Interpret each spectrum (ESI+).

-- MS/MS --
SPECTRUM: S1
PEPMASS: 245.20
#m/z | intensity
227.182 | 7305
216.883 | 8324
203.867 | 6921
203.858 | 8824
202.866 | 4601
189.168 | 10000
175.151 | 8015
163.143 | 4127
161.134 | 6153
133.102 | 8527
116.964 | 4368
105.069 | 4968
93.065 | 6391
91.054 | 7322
Reads as inorganic or metal-containing ion. A better scan would help confirm this. (p = 0.78). RT 976 s.

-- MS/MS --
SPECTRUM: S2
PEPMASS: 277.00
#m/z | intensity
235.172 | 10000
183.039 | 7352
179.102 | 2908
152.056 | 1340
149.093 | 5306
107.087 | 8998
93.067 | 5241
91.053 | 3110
Reads as inorganic or metal-containing ion. A better scan would help confirm this. (p = 0.78). RT 981 s.

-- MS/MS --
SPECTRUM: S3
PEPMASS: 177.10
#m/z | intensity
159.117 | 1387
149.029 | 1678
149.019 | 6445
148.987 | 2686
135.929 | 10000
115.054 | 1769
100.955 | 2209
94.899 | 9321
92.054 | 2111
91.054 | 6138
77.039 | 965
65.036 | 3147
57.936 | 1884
By mass alone: 115.054 C9H7+. No formula scored well. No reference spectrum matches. RT 978 s.

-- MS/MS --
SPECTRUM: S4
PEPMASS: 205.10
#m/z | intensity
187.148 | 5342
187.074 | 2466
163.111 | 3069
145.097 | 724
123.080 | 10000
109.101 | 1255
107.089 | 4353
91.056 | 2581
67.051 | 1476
By mass alone: 145.097 C6H13N2O2+, 109.101 C8H13+. No formula scored well. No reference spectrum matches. RT 981 s.

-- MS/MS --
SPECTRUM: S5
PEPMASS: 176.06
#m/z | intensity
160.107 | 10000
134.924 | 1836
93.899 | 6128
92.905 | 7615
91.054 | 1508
Reads as inorganic or metal-containing ion. A better scan would help confirm this. (p = 0.78). RT 977 s.

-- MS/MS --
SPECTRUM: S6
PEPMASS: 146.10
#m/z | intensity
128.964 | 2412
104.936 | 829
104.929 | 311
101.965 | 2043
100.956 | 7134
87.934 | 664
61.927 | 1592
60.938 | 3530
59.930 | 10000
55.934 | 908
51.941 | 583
Reads as inorganic or metal-containing ion. (p = 0.80). RT 978 s.

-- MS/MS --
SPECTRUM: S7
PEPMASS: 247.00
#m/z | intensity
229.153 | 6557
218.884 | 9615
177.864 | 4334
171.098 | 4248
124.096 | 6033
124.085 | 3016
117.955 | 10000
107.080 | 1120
Reads as inorganic or metal-containing ion. A better scan would help confirm this. (p = 0.78). RT 976 s.

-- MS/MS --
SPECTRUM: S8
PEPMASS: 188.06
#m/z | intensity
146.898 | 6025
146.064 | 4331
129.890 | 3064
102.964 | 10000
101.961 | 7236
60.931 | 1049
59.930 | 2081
Reads as inorganic or metal-containing ion. (p = 0.80). RT 977 s.

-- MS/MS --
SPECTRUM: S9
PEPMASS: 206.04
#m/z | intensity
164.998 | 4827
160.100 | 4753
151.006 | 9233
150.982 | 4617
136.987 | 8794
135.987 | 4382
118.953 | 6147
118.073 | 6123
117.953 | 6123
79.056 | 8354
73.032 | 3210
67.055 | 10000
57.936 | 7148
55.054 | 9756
No formula scored well. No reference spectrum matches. RT 980 s.

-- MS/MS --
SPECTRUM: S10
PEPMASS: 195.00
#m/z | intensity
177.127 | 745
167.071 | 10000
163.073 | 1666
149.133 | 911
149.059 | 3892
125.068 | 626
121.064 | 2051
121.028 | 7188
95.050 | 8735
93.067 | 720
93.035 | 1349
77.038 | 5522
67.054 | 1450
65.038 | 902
No formula scored well. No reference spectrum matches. RT 978 s.

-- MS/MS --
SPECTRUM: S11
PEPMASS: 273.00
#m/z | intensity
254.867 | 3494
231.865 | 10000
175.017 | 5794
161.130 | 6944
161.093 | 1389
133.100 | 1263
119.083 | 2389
Reads as inorganic or metal-containing ion. A better scan would help confirm this. (p = 0.78). RT 976 s.

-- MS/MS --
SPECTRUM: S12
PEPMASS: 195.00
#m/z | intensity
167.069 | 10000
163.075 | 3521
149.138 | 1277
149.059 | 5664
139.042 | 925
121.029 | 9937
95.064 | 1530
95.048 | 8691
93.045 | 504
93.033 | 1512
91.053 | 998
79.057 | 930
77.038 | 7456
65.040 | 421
No formula scored well. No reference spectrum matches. RT 976 s.

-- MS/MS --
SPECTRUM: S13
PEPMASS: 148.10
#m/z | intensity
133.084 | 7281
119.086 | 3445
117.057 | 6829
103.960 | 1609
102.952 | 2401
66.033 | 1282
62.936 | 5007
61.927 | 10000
Reads as inorganic or metal-containing ion. A better scan would help confirm this. (p = 0.78). RT 980 s.

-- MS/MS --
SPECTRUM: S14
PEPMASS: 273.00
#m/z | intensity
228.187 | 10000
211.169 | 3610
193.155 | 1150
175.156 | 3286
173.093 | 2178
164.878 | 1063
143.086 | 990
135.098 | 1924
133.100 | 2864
Reads as inorganic or metal-containing ion. A better scan would help confirm this. (p = 0.78). RT 979 s.

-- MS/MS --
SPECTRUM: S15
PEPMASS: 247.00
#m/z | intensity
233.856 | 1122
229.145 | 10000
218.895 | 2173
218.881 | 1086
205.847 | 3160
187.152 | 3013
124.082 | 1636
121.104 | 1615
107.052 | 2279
Reads as inorganic or metal-containing ion. A better scan would help confirm this. (p = 0.78). RT 979 s.

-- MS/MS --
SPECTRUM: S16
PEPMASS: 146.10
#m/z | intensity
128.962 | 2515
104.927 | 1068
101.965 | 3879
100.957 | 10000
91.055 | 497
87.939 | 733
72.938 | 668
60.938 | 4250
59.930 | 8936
Reads as inorganic or metal-containing ion. (p = 0.80). RT 980 s.

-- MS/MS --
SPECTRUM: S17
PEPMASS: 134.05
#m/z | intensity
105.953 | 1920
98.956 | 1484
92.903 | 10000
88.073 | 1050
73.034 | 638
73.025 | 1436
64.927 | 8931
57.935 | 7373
Reads as inorganic or metal-containing ion. (p = 0.80). RT 980 s.

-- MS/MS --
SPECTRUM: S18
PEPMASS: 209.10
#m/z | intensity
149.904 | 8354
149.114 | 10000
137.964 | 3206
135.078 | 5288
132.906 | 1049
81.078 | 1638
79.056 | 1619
Reads as inorganic or metal-containing ion. A better scan would help confirm this. (p = 0.78). RT 976 s.

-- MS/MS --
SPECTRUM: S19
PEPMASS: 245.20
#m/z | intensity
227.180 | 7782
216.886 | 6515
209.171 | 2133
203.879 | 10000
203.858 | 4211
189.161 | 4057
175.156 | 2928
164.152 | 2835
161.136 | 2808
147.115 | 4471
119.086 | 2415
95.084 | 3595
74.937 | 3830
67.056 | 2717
Reads as inorganic or metal-containing ion. A better scan would help confirm this. (p = 0.78) The spectrum may be mixed. RT 979 s.

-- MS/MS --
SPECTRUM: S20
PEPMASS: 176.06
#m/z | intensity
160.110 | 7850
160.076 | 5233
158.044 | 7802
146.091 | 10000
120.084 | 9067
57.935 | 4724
Reads as inorganic or metal-containing ion. A better scan would help confirm this. (p = 0.78). RT 979 s.

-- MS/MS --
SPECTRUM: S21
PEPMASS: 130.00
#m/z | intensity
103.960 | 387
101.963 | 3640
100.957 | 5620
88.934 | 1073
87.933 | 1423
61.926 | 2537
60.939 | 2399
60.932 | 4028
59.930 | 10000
Reads as inorganic or metal-containing ion. (p = 0.80). RT 978 s.

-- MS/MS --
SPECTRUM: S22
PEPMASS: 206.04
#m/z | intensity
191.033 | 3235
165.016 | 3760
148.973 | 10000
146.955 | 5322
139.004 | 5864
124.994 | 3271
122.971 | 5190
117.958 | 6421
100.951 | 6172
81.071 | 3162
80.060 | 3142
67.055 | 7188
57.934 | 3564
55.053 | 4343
No formula scored well. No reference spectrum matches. RT 977 s.

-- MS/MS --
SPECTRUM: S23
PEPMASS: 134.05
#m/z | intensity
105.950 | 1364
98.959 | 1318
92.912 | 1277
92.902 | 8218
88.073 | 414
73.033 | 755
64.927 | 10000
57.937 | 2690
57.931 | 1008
Reads as inorganic or metal-containing ion. (p = 0.80). RT 977 s.

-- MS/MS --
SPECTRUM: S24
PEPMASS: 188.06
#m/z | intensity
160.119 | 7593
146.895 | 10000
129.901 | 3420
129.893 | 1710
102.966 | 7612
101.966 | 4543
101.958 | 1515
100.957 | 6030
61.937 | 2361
Reads as inorganic or metal-containing ion. A better scan would help confirm this. (p = 0.78). RT 979 s.

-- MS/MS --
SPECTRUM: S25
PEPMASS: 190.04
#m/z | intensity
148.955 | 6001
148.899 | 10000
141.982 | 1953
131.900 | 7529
Reads as inorganic or metal-containing ion. A better scan would help confirm this. (p = 0.78). RT 980 s.

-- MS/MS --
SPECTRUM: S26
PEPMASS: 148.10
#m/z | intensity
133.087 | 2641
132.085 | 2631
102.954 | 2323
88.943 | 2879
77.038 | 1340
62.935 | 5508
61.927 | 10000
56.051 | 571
Reads as inorganic or metal-containing ion. A better scan would help confirm this. (p = 0.78). RT 977 s.

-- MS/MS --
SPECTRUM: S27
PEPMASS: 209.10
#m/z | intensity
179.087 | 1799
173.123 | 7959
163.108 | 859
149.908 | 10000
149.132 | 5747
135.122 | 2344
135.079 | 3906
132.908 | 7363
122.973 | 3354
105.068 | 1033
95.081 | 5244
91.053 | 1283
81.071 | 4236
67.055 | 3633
Reads as inorganic or metal-containing ion. A better scan would help confirm this. (p = 0.78). RT 979 s.

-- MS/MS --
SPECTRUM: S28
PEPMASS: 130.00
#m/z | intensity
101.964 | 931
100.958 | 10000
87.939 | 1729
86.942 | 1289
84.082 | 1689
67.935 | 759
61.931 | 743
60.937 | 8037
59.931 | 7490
Reads as inorganic or metal-containing ion. (p = 0.80). RT 976 s.

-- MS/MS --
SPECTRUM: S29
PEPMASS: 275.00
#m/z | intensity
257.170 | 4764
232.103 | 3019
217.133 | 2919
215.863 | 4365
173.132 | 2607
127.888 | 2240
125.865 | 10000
Reads as inorganic or metal-containing ion. A better scan would help confirm this. (p = 0.78). RT 979 s.

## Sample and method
Organism or sample type: Mus musculus
Instrument: ABI Sciex 5600 TripleTOF
Run details: material: serum; treatment: none (chow diet); genotype: Ahr heterozygous (Ahr+/-)
Project: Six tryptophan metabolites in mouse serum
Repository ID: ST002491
